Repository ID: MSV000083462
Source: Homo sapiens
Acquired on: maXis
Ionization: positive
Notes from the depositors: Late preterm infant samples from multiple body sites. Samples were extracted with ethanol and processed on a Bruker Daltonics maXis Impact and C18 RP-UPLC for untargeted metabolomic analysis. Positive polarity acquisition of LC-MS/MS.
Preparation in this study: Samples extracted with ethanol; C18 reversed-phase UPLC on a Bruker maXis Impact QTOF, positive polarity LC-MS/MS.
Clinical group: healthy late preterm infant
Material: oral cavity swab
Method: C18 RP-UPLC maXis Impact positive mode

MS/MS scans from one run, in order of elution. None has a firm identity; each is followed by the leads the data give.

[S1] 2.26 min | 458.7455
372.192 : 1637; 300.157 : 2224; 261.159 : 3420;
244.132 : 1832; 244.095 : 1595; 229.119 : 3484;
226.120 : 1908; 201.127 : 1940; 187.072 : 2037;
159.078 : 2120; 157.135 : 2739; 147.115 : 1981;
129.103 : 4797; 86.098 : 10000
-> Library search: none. Formula: undetermined. Low-mass fragments fit 86.098 C5H12N+. Commonly read as 86.098 (leucine or isoleucine immonium), though other structures fit.

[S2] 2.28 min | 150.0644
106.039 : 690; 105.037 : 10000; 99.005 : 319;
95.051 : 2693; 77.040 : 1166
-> Tentative composition C7H8N3O+. This scan alone may not settle the call. Some main peaks are unassigned, so the spectrum may be mixed.

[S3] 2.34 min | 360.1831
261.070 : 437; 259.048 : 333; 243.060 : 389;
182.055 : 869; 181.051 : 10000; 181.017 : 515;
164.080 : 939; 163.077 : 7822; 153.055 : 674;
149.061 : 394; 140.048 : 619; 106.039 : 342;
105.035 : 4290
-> [M+NH4]+ of C20H22O5; best candidate, uncertain: Di(propylene glycol) dibenzoate, CC(COCC(C)OC(=O)c1ccccc1)OC(=O)c1ccccc1. This scan alone may not settle the call. Estimated probability 0.56.
Candidates for C20H22O5 [M+NH4]+, with the chance of each: 0.56 Di(propylene glycol) dibenzoate, CC(COCC(C)OC(=O)c1ccccc1)OC(=O)c1ccccc1; 0.09 3-(3-benzoyloxypropoxy)propyl benzoate, O=C(OCCCOCCCOC(=O)c1ccccc1)c1ccccc1; 0.09 2-(2-benzoyloxypropoxy)propyl benzoate, CC(COC(=O)c1ccccc1)OCC(C)OC(=O)c1ccccc1; 0.26 not listed

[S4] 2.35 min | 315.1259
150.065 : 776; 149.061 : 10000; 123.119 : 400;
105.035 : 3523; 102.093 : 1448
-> Fragment formulas: 149.061 C9H9O2+, 105.035 C7H5O+. [M+H]+ of C18H18O5; probably Diethylene glycol dibenzoate, O=C(OCCOCCOC(=O)c1ccccc1)c1ccccc1 or a near isomer. Estimated probability 0.88.
Candidates for C18H18O5 [M+H]+, with the chance of each: 0.48 Diethylene glycol dibenzoate, O=C(OCCOCCOC(=O)c1ccccc1)c1ccccc1; 0.52 not listed

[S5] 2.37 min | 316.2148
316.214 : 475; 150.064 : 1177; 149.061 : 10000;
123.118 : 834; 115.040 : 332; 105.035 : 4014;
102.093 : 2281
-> Likely formula C16H29NO5 ([M+H]+, ion C16H30NO5+). This scan alone may not settle the call. Estimated probability 0.79.
Candidates for C16H29NO5 [M+H]+, with the chance of each: 0.09 COC(=O)CCC(=O)OCCN1C(C)(C)CC(O)CC1(C)C; 0.03 CC1(C)CC(OC(=O)CCCC(=O)O)CC(C)(C)N1CCO (in silico); 0.88 not listed

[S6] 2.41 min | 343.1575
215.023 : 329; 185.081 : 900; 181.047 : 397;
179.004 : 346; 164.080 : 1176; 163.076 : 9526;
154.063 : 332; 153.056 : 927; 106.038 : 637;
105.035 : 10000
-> Fragment formulas: 163.076 C10H11O2+, 105.035 C7H5O+. [M+H]+ of C20H22O5; best candidate, uncertain: Di(propylene glycol) dibenzoate, CC(COCC(C)OC(=O)c1ccccc1)OC(=O)c1ccccc1. Estimated probability 0.60.
Candidates for C20H22O5 [M+H]+, with the chance of each: 0.60 Di(propylene glycol) dibenzoate, CC(COCC(C)OC(=O)c1ccccc1)OC(=O)c1ccccc1; 0.11 2-(2-benzoyloxypropoxy)propyl benzoate, CC(COC(=O)c1ccccc1)OCC(C)OC(=O)c1ccccc1; 0.10 3-(3-benzoyloxypropoxy)propyl benzoate, O=C(OCCCOCCCOC(=O)c1ccccc1)c1ccccc1; 0.09 2-(1-benzoyloxypropan-2-yloxy)propyl benzoate, CC(COC(=O)c1ccccc1)OC(C)COC(=O)c1ccccc1; 0.10 not listed

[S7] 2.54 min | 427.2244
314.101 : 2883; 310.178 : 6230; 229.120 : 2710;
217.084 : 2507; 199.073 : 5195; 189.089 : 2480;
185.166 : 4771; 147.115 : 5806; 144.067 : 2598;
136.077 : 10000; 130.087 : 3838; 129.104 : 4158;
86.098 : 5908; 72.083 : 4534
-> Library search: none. Tentative formulas, best first: C24H31N2O5+ 0.09. Low-mass fragments fit 86.098 C5H12N+. Commonly read as 86.098 (leucine or isoleucine immonium), though other structures fit.

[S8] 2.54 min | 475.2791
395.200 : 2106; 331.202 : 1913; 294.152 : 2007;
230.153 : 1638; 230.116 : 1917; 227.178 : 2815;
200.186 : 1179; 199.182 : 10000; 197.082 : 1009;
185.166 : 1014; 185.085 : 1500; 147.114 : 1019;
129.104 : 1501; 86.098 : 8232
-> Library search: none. Formula: undetermined. Low-mass fragments fit 86.098 C5H12N+. Commonly read as 86.098 (leucine or isoleucine immonium), though other structures fit.

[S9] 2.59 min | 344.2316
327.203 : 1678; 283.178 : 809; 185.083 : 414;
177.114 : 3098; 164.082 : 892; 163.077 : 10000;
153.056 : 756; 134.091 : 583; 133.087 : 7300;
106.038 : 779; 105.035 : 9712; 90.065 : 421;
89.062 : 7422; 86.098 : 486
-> [M+NH4]+ of C14H30O8, probably heptaethylene glycol, OCCOCCOCCOCCOCCOCCOCCO. Likely class: Organooxygen compounds. Estimated probability 0.88.
Candidates for C14H30O8 [M+NH4]+, with the chance of each: 0.88 heptaethylene glycol, OCCOCCOCCOCCOCCOCCOCCO; 0.12 not listed

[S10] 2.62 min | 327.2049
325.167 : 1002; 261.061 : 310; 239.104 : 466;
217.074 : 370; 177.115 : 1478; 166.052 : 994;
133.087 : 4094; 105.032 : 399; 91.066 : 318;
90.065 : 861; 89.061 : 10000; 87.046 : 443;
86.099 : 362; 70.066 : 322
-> [M+H]+ of C14H30O8, probably heptaethylene glycol, OCCOCCOCCOCCOCCOCCOCCO. This scan alone may not settle the call. Estimated probability 0.88.
Candidates for C14H30O8 [M+H]+, with the chance of each: 0.88 heptaethylene glycol, OCCOCCOCCOCCOCCOCCOCCO; 0.12 not listed

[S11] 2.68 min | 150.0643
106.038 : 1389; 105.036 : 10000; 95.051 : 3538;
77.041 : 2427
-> Tentative composition C9H9O2+. What was isolated is the M+1 isotope of that ion.

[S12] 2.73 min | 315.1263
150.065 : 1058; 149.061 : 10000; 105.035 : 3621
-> Fragment formulas: 149.061 C9H9O2+, 105.035 C7H5O+. [M+H]+ of C18H18O5; probably Diethylene glycol dibenzoate, O=C(OCCOCCOC(=O)c1ccccc1)c1ccccc1 or a near isomer. Estimated probability 0.89.
Candidates for C18H18O5 [M+H]+, with the chance of each: 0.48 Diethylene glycol dibenzoate, O=C(OCCOCCOC(=O)c1ccccc1)c1ccccc1; 0.52 not listed

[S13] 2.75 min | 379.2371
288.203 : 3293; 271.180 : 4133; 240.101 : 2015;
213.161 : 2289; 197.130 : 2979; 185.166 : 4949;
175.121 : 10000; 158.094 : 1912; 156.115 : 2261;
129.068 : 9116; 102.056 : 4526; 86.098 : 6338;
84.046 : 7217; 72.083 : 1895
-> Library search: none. Formula: undetermined. Low-mass fragments fit 102.056 C4H8NO2+, 86.098 C5H12N+, 84.046 C4H6NO+, 72.083 C4H10N+. Commonly read as 86.098 (leucine or isoleucine immonium), 84.046 (glutamate or glutamine fragment), though other structures fit.

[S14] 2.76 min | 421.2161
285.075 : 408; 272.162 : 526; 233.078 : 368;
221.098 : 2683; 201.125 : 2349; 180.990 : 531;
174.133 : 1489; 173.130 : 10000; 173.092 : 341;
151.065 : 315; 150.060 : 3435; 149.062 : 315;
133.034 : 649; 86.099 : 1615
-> Likely formula C17H32N4O6S ([M+H]+, ion C17H33N4O6S+). This scan alone may not settle the call. Estimated probability 0.88.

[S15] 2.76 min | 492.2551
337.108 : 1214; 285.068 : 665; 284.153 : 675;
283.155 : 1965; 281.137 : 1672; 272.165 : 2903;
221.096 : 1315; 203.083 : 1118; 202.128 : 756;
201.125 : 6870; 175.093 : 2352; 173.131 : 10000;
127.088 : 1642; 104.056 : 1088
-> Likely formula C20H37N5O7S ([M+H]+, ion C20H38N5O7S+). This scan alone may not settle the call. Estimated probability 0.80.

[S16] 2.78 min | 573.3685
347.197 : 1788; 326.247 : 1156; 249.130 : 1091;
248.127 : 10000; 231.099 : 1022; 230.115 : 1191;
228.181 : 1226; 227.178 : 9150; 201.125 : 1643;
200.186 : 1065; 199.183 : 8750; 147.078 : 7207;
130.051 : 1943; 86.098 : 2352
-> Tentative composition C26H49N6O8+. This scan alone may not settle the call. Estimated probability 0.70.
Candidates for C26H48N6O8 [M+H]+, with the chance of each: 0.16 CCC(C)C(NC(=O)C(N)CC(C)C)C(=O)NC(C(=O)NC(C(=O)NC(CCC(N)=O)C(=O)O)C(C)O)C(C)C; 0.84 not listed

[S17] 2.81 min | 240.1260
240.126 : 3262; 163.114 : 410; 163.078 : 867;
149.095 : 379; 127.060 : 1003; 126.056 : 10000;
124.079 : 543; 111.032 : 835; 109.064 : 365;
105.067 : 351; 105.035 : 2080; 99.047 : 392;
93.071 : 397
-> Fragments: 163.114 C11H15O+, 126.056 C6H8NO2+, 105.035 C7H5O+. Likely formula C12H17NO4 ([M+H]+, ion C12H18NO4+). Estimated probability 0.74.

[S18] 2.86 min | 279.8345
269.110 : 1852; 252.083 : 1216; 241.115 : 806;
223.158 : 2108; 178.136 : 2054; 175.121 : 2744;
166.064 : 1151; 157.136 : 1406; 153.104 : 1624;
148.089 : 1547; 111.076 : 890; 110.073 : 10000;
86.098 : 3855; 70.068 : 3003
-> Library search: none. Formula: undetermined.

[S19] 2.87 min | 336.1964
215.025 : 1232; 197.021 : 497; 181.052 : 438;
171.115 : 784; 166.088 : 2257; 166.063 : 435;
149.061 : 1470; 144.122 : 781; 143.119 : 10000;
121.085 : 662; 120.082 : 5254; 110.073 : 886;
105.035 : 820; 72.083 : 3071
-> Likely formula C17H25N3O4 ([M+H]+, ion C17H26N3O4+). This scan alone may not settle the call. Estimated probability 0.74.
Candidates for C17H25N3O4 [M+H]+, with the chance of each: 0.15 Val-Ala-Phe, CC(NC(=O)C(N)C(C)C)C(=O)NC(Cc1ccccc1)C(=O)O; 0.14 Gly-Leu-Phe, CC(C)CC(NC(=O)CN)C(=O)NC(Cc1ccccc1)C(=O)O; 0.06 Ala-Val-Phe, CC(N)C(=O)NC(C(=O)NC(Cc1ccccc1)C(=O)O)C(C)C; 0.65 not listed

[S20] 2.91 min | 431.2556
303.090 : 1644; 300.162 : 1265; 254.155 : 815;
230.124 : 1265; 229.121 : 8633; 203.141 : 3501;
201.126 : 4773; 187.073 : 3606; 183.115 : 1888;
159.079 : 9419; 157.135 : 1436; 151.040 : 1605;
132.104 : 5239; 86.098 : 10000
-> Likely formula C19H34N4O7 ([M+H]+, ion C19H35N4O7+). This scan alone may not settle the call. Estimated probability 0.86.

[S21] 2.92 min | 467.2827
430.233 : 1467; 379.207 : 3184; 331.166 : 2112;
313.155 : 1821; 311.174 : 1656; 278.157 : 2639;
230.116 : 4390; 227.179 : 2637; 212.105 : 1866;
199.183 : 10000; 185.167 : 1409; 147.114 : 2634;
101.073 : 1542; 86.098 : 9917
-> Likely formula C21H40N4O6 ([M+Na]+, ion C21H40N4NaO6+). This ion alone may not settle the call. Estimated probability 0.71.

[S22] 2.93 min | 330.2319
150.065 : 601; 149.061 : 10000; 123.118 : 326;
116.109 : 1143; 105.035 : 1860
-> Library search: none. Tentative formulas, best first: C16H33N3O2P+ 0.20. Low-mass fragments fit 116.109 C6H14NO+.

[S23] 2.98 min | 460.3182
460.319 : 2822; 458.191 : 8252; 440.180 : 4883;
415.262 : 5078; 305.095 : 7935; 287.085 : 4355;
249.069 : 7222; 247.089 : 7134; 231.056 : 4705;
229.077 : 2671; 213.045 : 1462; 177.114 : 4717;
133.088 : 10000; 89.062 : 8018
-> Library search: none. Formula: undetermined. Precursor loses C2H7N to 415.262. Low-mass fragments fit 89.062 C4H9O2+. Commonly read as 89.062 (polyethylene glycol unit), though other structures fit.

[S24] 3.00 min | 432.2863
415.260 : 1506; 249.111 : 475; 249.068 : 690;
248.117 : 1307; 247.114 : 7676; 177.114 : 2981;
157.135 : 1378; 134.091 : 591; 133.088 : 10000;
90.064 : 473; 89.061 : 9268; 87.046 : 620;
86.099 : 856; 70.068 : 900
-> Tentative composition C18H42NO10+. This ion alone may not settle the call. Estimated probability 0.84.

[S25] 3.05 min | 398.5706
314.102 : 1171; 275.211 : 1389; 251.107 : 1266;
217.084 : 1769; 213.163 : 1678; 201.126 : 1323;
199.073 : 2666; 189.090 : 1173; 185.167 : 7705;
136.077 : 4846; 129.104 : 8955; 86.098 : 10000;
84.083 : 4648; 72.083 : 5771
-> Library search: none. Formula: undetermined. Low-mass fragments fit 86.098 C5H12N+. Commonly read as 86.098 (leucine or isoleucine immonium), though other structures fit.

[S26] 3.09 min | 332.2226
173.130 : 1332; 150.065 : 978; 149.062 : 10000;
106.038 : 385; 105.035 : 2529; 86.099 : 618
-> Likely formula C15H29N3O5 ([M+H]+, ion C15H30N3O5+). This scan alone may not settle the call. Estimated probability 0.86.
Candidates for C15H29N3O5 [M+H]+, with the chance of each: 0.12 Ser-Leu-Leu, CC(C)CC(NC(=O)C(CC(C)C)NC(=O)C(N)CO)C(=O)O; 0.04 Ser-Ile-Leu, CCC(C)C(NC(=O)C(N)CO)C(=O)NC(CC(C)C)C(=O)O; 0.03 Ser-Leu-Ile, CCC(C)C(NC(=O)C(CC(C)C)NC(=O)C(N)CO)C(=O)O; 0.03 Ser-Ile-Ile, CCC(C)C(NC(=O)C(NC(=O)C(N)CO)C(C)CC)C(=O)O; 0.78 not listed

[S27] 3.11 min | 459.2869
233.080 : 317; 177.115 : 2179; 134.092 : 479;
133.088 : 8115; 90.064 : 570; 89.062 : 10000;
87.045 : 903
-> Main product ions: 133.088 C6H13O3+, 89.062 C4H9O2+, 87.045 C4H7O2+. [M+H]+ of C20H42O11, probably decaethylene glycol, OCCOCCOCCOCCOCCOCCOCCOCCOCCOCCO. Estimated probability 0.87.
Candidates for C20H42O11 [M+H]+, with the chance of each: 0.87 decaethylene glycol, OCCOCCOCCOCCOCCOCCOCCOCCOCCOCCO; 0.13 not listed

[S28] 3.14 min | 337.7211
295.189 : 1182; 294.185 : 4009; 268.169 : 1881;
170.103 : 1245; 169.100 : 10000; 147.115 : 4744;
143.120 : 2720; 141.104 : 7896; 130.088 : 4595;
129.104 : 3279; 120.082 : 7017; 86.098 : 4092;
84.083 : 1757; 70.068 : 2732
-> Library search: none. Formula: undetermined. Low-mass fragments fit 130.088 C6H12NO2+, 129.104 C6H13N2O+, 86.098 C5H12N+. Commonly read as 86.098 (leucine or isoleucine immonium), though other structures fit.

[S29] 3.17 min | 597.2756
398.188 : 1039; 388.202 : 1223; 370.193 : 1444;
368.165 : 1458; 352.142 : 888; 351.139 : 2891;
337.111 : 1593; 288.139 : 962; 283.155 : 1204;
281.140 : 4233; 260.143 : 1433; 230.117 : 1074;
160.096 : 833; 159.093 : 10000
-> Tentative composition C26H45O15+. This scan alone may not settle the call. Some main peaks are unassigned, so the spectrum may be mixed.
